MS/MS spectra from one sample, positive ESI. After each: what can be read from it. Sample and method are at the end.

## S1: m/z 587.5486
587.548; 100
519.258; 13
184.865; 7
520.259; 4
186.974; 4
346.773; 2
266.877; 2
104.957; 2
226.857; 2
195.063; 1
Reads as inorganic or metal-containing ion. This scan alone may not settle the call. (p = 0.78). Observed at 7.0 min.

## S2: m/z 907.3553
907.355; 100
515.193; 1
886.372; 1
Tentative composition C42H60NaO20+. This scan alone may not settle the call. (p = 0.70). Observed at 6.6 min.

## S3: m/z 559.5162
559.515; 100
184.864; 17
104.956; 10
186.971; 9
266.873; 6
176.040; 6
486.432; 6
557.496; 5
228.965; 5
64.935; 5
Reads as inorganic or metal-containing ion. (p = 0.80). Observed at 7.5 min.

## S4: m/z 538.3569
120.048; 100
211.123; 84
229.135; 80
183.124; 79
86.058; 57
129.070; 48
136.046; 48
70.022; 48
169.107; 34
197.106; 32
No annotation. Observed at 3.2 min.

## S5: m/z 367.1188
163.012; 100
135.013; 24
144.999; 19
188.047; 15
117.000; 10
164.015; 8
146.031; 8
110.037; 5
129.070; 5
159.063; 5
Unknown. Observed at 3.3 min.

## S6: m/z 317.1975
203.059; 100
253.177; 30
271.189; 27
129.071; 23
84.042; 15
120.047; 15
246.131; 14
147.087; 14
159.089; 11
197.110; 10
No annotation. Observed at 3.7 min.

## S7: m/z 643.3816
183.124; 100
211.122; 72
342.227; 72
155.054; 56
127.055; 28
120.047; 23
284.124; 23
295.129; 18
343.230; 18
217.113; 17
By mass alone: 127.055 C10H7+. Observed at 3.4 min.

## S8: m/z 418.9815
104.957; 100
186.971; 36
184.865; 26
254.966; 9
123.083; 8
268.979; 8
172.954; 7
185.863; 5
Reads as inorganic or metal-containing ion. (p = 0.80). Observed at 6.4 min.

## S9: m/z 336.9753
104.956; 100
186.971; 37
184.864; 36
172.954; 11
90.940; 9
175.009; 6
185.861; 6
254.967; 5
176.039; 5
Reads as inorganic or metal-containing ion. (p = 0.80). Observed at 7.0 min.

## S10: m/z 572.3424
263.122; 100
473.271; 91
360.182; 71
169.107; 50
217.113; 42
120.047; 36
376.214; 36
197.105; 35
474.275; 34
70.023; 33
Unknown. Observed at 3.2 min.

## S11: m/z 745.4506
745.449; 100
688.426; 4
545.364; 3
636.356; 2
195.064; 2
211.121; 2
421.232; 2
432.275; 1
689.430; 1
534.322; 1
No annotation. Observed at 4.5 min.

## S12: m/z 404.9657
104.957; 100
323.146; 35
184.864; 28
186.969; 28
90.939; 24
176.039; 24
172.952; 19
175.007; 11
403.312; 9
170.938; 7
Reads as inorganic or metal-containing ion. (p = 0.80). Observed at 7.9 min.

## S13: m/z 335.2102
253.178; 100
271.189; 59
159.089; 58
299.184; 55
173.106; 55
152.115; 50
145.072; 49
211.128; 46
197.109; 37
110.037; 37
Not annotated. Observed at 3.7 min.

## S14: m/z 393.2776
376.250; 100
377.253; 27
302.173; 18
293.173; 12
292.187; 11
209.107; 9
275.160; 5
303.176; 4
Losses from the precursor: NH3 to 376.250. Formula candidates: C22H37N2O4+, score 0.53. If right, neutral C22H36N2O4, [M+H]+. If C22H37N2O4+: main product ions: 376.250 C22H34NO4+, 209.107 C14H13N2+. Observed at 4.4 min.

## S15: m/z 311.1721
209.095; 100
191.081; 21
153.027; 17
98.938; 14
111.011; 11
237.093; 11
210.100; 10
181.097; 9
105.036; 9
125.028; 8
Formula candidates: C14H23N4O4+, score 0.12. Observed at 4.3 min.

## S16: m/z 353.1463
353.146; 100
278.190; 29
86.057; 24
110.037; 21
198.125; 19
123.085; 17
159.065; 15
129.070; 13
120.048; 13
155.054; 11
Not annotated. Observed at 4.2 min.

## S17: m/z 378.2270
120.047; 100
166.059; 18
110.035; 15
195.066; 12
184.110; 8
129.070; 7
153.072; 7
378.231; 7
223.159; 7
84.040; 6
By mass alone: 110.035 C4H4N3O+. Observed at 4.2 min.

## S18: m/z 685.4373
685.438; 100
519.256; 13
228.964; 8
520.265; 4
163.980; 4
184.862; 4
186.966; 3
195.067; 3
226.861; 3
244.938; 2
Composition C42H63NaO4P+; not identified further. This ion alone may not settle the call. Observed at 6.4 min.

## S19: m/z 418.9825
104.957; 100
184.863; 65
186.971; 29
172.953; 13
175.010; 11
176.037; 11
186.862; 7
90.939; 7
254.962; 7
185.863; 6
Reads as inorganic or metal-containing ion. (p = 0.80). Observed at 7.3 min.

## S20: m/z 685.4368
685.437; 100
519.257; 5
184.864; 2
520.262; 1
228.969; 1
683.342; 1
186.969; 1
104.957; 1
Composition C42H63NaO4P+; not identified further. This ion alone may not settle the call. Observed at 7.1 min.

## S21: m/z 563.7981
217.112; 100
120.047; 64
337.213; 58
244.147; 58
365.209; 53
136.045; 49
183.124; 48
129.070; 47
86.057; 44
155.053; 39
Unknown. Observed at 3.2 min.

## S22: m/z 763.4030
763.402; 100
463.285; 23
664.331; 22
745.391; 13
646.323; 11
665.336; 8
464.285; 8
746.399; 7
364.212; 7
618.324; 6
Losses from the precursor: H2O to 745.391. Observed at 4.0 min.

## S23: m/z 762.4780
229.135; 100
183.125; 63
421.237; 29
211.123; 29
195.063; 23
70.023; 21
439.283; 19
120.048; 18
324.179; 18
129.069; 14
Unassigned. Observed at 3.8 min.

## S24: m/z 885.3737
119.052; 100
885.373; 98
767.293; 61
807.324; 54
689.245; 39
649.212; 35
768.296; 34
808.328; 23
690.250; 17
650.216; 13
Tentative composition C42H61O20+. This ion alone may not settle the call. (p = 0.67). Observed at 6.6 min.
Peak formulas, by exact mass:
649.212 C31H37O15+
768.296 C40H48O15+•
807.324 C36H55O20+ loss of C6H6
885.373 precursor

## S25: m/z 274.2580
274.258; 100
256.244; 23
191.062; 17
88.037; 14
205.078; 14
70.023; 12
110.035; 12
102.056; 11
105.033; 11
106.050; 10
Not annotated. Observed at 4.3 min.

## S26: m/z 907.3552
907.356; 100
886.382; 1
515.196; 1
Tentative composition C42H60NaO20+. This scan alone may not settle the call. Observed at 6.5 min.

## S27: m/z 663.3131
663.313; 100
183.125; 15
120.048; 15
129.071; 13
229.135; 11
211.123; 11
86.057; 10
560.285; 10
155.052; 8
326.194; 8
No annotation. Observed at 3.2 min.

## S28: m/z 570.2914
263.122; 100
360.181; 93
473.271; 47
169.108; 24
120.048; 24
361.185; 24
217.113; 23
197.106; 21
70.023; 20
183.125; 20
By mass alone: 169.108 C7H13N4O+. Observed at 3.2 min.

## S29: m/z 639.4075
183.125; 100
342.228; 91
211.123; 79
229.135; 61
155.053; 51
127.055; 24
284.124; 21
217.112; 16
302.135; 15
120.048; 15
By mass alone: 127.055 C10H7+. Observed at 3.4 min.

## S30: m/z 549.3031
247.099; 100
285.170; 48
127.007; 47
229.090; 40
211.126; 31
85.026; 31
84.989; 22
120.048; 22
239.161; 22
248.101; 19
Unknown. Observed at 3.7 min.

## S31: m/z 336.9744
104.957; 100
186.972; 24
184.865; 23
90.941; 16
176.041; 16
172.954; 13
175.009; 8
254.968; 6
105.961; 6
Reads as inorganic or metal-containing ion. (p = 0.80). Observed at 7.6 min.

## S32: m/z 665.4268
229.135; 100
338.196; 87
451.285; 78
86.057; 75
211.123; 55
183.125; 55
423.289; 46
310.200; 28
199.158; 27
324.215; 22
No annotation. Observed at 3.6 min.

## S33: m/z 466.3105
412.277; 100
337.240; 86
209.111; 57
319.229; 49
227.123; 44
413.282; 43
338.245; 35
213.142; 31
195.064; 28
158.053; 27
Losses from the precursor: 3 H2O to 412.277. Observed at 3.8 min.

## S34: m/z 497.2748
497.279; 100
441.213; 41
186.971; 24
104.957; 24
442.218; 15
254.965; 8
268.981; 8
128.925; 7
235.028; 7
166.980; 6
Losses from the precursor: C4H8 to 441.213. Observed at 5.6 min.

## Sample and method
Source: Paenibacillus
Acquired on: impact HD
Preparation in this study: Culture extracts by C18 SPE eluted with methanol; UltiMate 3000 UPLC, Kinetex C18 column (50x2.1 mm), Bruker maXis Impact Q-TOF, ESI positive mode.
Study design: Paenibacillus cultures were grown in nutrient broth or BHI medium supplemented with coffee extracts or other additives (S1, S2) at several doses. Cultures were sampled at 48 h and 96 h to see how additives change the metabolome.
Time: 96 h
Material: bacterial culture extract
Medium: Nutrient Broth
Treatment: coffee extract
Project: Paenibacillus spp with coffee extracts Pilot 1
